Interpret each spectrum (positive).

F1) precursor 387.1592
79.0544 [8] <C6H7+> | 81.0701 [11] <C6H9+> | 86.0062 [11] <C3H4NS+> | 91.0544 [16] <C7H7+> | 93.0699 [7] <C7H9+> | 97.0110 [15] <C5H5S+> | 105.0699 [9] <C8H9+> | 116.0167 [14] <C4H6NOS+> | 125.0058 [13] <C6H5OS+> | 143.0276 [20] <C5H7N2OS+> | 163.1117 [8] <C11H15O+> | 189.0331 [73] | 191.1070 [93] <C12H15O2+> | 211.0423 [8] <C10H11O3S+> | 241.0898 [14] <C12H17O3S+> | 248.1100 [14] <C14H18NOS+> | 266.1207 [52] <C14H20NO2S+> | 294.1164 [26] <C15H20NO3S+> | 323.1422 [11] <C16H23N2O3S+> | 351.1363 [7] <C17H23N2O4S+> | 369.1489 [100] <C17H25N2O5S+> | 387.1579 [82] <C17H27N2O6S+ precursor>
Annotation: Ion formula probably C17H27N2O6S+. Estimated probability 0.54. Observed at 610 s.

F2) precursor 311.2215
71.0831 [11] | 79.0562 [15] | 81.0718 [18] | 83.0510 [15] | 91.0561 [12] | 93.0718 [19] | 95.0511 [13] | 95.0874 [28] | 99.0824 [28] | 109.1032 [37] | 119.0876 [14] | 133.1032 [13] | 137.0982 [13] | 139.1120 [52] <C9H15O+> | 151.1120 [36] <C10H15O+> | 155.1069 [17] <C9H15O2+> | 161.0965 [11] <C11H13O+> | 173.1179 [16] <C9H17O3+> | 177.1277 [16] <C12H17O+> | 275.2005 [30] <C18H27O2+> | 293.2110 [100] <C18H29O3+> | 311.2209 [19] <C18H31O4+ precursor>
Annotation: Composition C18H31O4+; not identified further. This scan alone may not settle the call. Estimated probability 0.98. Observed at 614 s.

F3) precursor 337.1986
79.0546 [3] <C6H7+> | 81.0701 [11] <C6H9+> | 83.0857 [3] <C6H11+> | 91.0544 [3] <C7H7+> | 93.0702 [4] <C7H9+> | 95.0493 [2] <C6H7O+> | 95.0857 [8] <C7H11+> | 97.1012 [2] <C7H13+> | 105.0700 [3] <C8H9+> | 107.0857 [3] <C8H11+> | 109.0648 [1] <C7H9O+> | 109.1012 [5] <C8H13+> | 119.0856 [3] <C9H11+> | 121.1013 [2] <C9H13+> | 123.0803 [3] <C8H11O+> | 123.1171 [2] <C9H15+> | 133.1014 [2] <C10H13+> | 163.0392 [3] | 183.0420 [1] | 277.1774 [2] <C15H26NaO3+> | 291.1939 [3] <C16H28NaO3+> | 337.1987 [100] <C17H30NaO5+ precursor>
Annotation: Ion formula probably C17H30NaO5+. Estimated probability 0.54. Observed at 639 s.

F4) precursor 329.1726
71.0858 [12] <C5H11+> | 79.0545 [6] <C6H7+> | 81.0700 [8] <C6H9+> | 83.0859 [4] <C6H11+> | 93.0700 [5] <C7H9+> | 95.0856 [9] <C7H11+> | 96.9953 [7] | 99.0805 [9] <C6H11O+> | 100.0216 [23] | 105.0701 [5] <C8H9+> | 107.0858 [4] <C8H11+> | 109.1012 [7] <C8H13+> | 119.0858 [4] <C9H11+> | 121.1013 [5] <C9H13+> | 123.0419 [4] <C5H8NaO2+> | 125.0964 [6] <C8H13O+> | 173.1179 [4] <C9H17O3+> | 203.0483 [7] | 226.0902 [6] | 255.1203 [5] | 293.2101 [6] | 329.1729 [100] <C18H26NaO4+ precursor>
Annotation: Composition C18H26NaO4+; not identified further. Another ion of the same compound would help confirm this. Estimated probability 0.96. Observed at 652 s.

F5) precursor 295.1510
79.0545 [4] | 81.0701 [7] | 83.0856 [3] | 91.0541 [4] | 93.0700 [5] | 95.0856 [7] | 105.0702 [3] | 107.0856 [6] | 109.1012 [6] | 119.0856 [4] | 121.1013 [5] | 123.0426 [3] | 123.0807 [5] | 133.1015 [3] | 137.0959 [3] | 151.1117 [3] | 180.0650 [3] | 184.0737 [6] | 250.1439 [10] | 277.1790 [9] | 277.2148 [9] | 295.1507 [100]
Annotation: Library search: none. No formula scored well. By mass alone: 133.1015 C10H13+, 123.0807 C8H11O+, 121.1013 C9H13+, 119.0856 C9H11+, 109.1012 C8H13+, 107.0856 C8H11+, 105.0702 C8H9+, 95.0856 C7H11+, 93.0700 C7H9+, 91.0541 C7H7+, 83.0856 C6H11+, 81.0701 C6H9+, 79.0545 C6H7+. Possible markers: 91.0541 (benzyl or tropylium). Observed at 653 s.

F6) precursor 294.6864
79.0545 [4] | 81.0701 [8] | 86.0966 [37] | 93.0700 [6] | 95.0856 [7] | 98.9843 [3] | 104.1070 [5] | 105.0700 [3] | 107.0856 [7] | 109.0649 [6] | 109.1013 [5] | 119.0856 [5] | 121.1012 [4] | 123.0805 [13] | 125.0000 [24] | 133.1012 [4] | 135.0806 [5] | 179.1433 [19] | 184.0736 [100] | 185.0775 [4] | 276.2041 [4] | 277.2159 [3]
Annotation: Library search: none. No formula scored well. By mass alone: 93.0700 C7H9+, 86.0966 C5H12N+, 81.0701 C6H9+. Observed at 658 s.

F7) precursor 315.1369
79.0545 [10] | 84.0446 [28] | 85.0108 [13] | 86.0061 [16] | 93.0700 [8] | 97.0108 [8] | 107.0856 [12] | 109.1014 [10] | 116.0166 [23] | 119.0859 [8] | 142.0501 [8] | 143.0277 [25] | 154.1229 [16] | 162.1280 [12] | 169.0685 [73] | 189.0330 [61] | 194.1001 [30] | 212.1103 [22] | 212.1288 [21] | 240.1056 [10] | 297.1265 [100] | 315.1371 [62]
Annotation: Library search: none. Tentative formulas, best first: C14H23N2O4S+ 0.46. Neutral losses: H2O to 297.1265. By mass alone: 162.1280 C11H16N+, 154.1229 C9H16NO+, 142.0501 C6H8NO3+, 119.0859 C9H11+, 109.1014 C8H13+, 107.0856 C8H11+, 93.0700 C7H9+, 84.0446 C4H6NO+, 79.0545 C6H7+. Possible markers: 84.0446 (glutamate or glutamine fragment). Observed at 660 s.

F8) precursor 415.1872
91.0543 [5] <C7H7+> | 110.0602 [1] | 117.0698 [2] | 119.0857 [100] <C9H11+> | 120.0807 [1] | 133.0650 [1] | 136.0396 [2] | 154.0501 [2] | 166.0501 [13] <C8H8NO3+> | 180.0658 [2] | 204.1023 [4] <C12H14NO2+> | 222.1128 [51] <C12H16NO3+> | 232.0973 [1]
Annotation: Ion C22H27N2O6+, likely [M+H]+ of C22H26N2O6; structure open. This scan alone may not settle the call. Estimated probability 0.92. Observed at 670 s.

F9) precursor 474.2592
71.0859 [4] | 79.0546 [5] <C6H7+> | 81.0702 [19] <C6H9+> | 83.0857 [16] <C6H11+> | 93.0701 [11] <C7H9+> | 95.0856 [18] <C7H11+> | 97.0650 [7] <C6H9O+> | 97.1013 [10] <C7H13+> | 107.0857 [7] <C8H11+> | 109.1013 [8] <C8H13+> | 120.9663 [100] | 121.1013 [14] <C9H13+> | 123.1168 [5] <C9H15+> | 135.1168 [10] <C10H15+> | 145.9981 [6] <C2H6NNaO3P+> | 149.1324 [5] <C11H17+> | 164.0085 [72] <C2H8NNaO4P+> | 195.0030 [5] <C3H9NaO6P+> | 311.2577 [85] | 333.2400 [8] <C19H34NaO3+> | 431.2177 [89] <C19H37NaO7P+> | 474.2589 [32] <C21H42NNaO7P+ precursor>
Annotation: Composition C21H42NNaO7P+; not identified further. Class: Glycerophospholipids. Estimated probability 0.99. Observed at 696 s.

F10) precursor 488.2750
71.0860 [3] | 79.0545 [6] <C6H7+> | 81.0701 [15] <C6H9+> | 83.0857 [17] <C6H11+> | 93.0700 [10] <C7H9+> | 95.0856 [17] <C7H11+> | 97.0648 [4] | 97.1013 [11] <C7H13+> | 107.0856 [9] <C8H11+> | 109.1012 [8] <C8H13+> | 111.0806 [3] | 120.9662 [100] | 121.1012 [9] <C9H13+> | 135.1170 [8] <C10H15+> | 145.9982 [5] <C2H6NNaO3P+> | 149.1325 [5] <C11H17+> | 164.0085 [76] <C2H8NNaO4P+> | 195.0033 [6] <C3H9NaO6P+> | 325.2738 [90] <C20H37O3+> | 347.2567 [6] <C20H36NaO3+> | 445.2331 [79] <C20H39NaO7P+> | 488.2746 [31] <C22H44NNaO7P+ precursor>
Annotation: Composition C22H44NNaO7P+; not identified further. Estimated probability 0.98. Observed at 734 s.

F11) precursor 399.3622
71.0859 [5] <C5H11+> | 79.0545 [5] <C6H7+> | 81.0701 [11] <C6H9+> | 83.0494 [8] <C5H7O+> | 83.0858 [5] <C6H11+> | 85.1013 [4] <C6H13+> | 93.0700 [4] <C7H9+> | 95.0857 [10] <C7H11+> | 97.0649 [90] <C6H9O+> | 97.1013 [4] <C7H13+> | 107.0857 [5] <C8H11+> | 109.0649 [100] <C7H9O+> | 109.1012 [7] <C8H13+> | 121.1014 [3] | 123.0805 [11] <C8H11O+> | 123.1169 [4] <C9H15+> | 133.1011 [4] | 135.1167 [5] <C10H15+> | 145.1013 [3] | 296.2944 [37] | 381.3521 [8] <C28H45+> | 399.3627 [78] <C28H47O+ precursor>
Annotation: Tentatively campest-4-en-3-one, CC(C)C(C)CCC(C)C1CCC2C3CCC4=CC(=O)CCC4(C)C3CCC12C (C28H46O, [M+H]+). Class: Steroids and steroid derivatives. Estimated probability 0.69. Observed at 735 s.
Chance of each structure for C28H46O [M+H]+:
  campest-4-en-3-one, CC(C)C(C)CCC(C)C1CCC2C3CCC4=CC(=O)CCC4(C)C3CCC12C (0.69)
  CCC(C)CCCC(C)C1CCC2C3CCC4=CC(=O)CCC4(C)C3CCC12C (0.03)
  not listed (0.28)

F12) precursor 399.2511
79.0544 [7] <C6H7+> | 81.0701 [11] <C6H9+> | 83.0494 [7] <C5H7O+> | 83.0857 [18] <C6H11+> | 93.0698 [4] | 95.0856 [10] <C7H11+> | 97.0649 [89] <C6H9O+> | 97.1013 [4] | 98.9842 [12] <H4O4P+> | 101.0962 [20] <C6H13O+> | 107.0857 [5] <C8H11+> | 109.0649 [100] <C7H9O+> | 109.1012 [6] <C8H13+> | 119.0856 [3] | 121.1015 [5] <C9H13+> | 123.0805 [11] <C8H11O+> | 135.1170 [4] | 143.0106 [8] <C2H8O5P+> | 145.1015 [4] | 199.0732 [50] <C6H16O5P+> | 299.1616 [19] <C12H28O6P+> | 381.3516 [8]
Annotation: Tentatively Tri(butoxyethyl)phosphate, CCCCOCCOP(=O)(OCCOCCCC)OCCOCCCC (C18H39O7P, [M+H]+). Class: Organic phosphoric acids and derivatives. Estimated probability 0.59. Observed at 744 s.
Chance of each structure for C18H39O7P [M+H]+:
  Tri(butoxyethyl)phosphate, CCCCOCCOP(=O)(OCCOCCCC)OCCOCCCC (0.59)
  tris[2-(2-methylpropoxy)ethyl] phosphate, CC(C)COCCOP(=O)(OCCOCC(C)C)OCCOCC(C)C (0.05)
  tris(6-hydroxyhexyl) phosphate, O=P(OCCCCCCO)(OCCCCCCO)OCCCCCCO (0.03)
  tris(2-butan-2-yloxyethyl) phosphate, CCC(C)OCCOP(=O)(OCCOC(C)CC)OCCOC(C)CC (0.03)
  not listed (0.30)

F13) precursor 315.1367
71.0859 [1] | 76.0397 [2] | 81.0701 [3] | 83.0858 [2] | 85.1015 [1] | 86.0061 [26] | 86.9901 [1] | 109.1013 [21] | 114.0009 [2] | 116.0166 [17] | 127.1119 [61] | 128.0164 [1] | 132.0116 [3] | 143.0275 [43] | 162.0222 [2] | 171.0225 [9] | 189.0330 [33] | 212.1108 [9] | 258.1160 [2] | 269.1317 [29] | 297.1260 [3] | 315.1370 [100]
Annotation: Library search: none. Tentative formulas, best first: C14H23N2O4S+ 0.55. Top candidate: [M+H]+ of C14H22N2O4S. Assuming C14H23N2O4S+: main product ions: 297.1260 C14H21N2O3S+, 269.1317 C13H21N2O2S+, 212.1108 C11H18NOS+, 189.0330 C6H9N2O3S+, 143.0275 C5H7N2OS+, 132.0116 C4H6NO2S+, 127.1119 C8H15O+, 116.0166 C4H6NOS+, 109.1013 C8H13+, 86.0061 C3H4NS+, 81.0701 C6H9+. Neutral losses: CH2O2 to 269.1317. Observed at 748 s.

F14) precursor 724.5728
79.0545 [6] <C6H7+> | 81.0701 [7] <C6H9+> | 82.0653 [4] | 91.0543 [5] <C7H7+> | 93.0700 [6] <C7H9+> | 94.0652 [10] <C6H8N+> | 95.0730 [4] | 95.0856 [6] <C7H11+> | 96.0808 [4] <C6H10N+> | 105.0700 [4] <C8H9+> | 107.0856 [4] | 119.0856 [4] <C9H11+> | 121.1013 [5] <C9H13+> | 133.1012 [3] | 245.2264 [4] | 250.2532 [6] <C17H32N+> | 262.2530 [100] <C18H32N+> | 280.2632 [5] <C18H34NO+> | 300.2892 [4] | 544.5090 [17] <C36H66NO2+> | 546.5249 [6] <C36H68NO2+> | 562.5201 [4]
Annotation: Likely the lipid HexCer 36:3;O2 (C42H77NO8, [M+H]+). Estimated probability 0.73. Observed at 757 s.

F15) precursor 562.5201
79.0545 [7] <C6H7+> | 81.0701 [8] <C6H9+> | 82.0654 [5] <C5H8N+> | 91.0544 [5] <C7H7+> | 93.0700 [7] <C7H9+> | 94.0652 [12] <C6H8N+> | 95.0730 [6] | 95.0856 [7] <C7H11+> | 96.0809 [4] <C6H10N+> | 105.0701 [5] <C8H9+> | 107.0857 [5] <C8H11+> | 109.1014 [4] | 119.0858 [5] <C9H11+> | 121.1013 [6] <C9H13+> | 133.1014 [4] <C10H13+> | 233.2269 [4] | 245.2262 [4] | 250.2531 [10] <C17H32N+> | 262.2531 [100] <C18H32N+> | 280.2633 [10] <C18H34NO+> | 300.2899 [4] <C18H38NO2+> | 544.5096 [6] <C36H66NO2+>
Annotation: A weak lead: Cer 36:3;O2, C36H67NO3, [M+H]+. Estimated probability 0.54. Observed at 761 s.

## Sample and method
Source: Solanum lycopersicum
Acquired on: Q Exactive
Preparation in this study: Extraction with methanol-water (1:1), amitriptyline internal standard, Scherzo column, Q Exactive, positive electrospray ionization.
Run details: material: Seed; method: Scherzo column, positive ESI, Q Exactive; extract: methanol-water (1:1)
Title: Tomato Endophyte Positive Mode
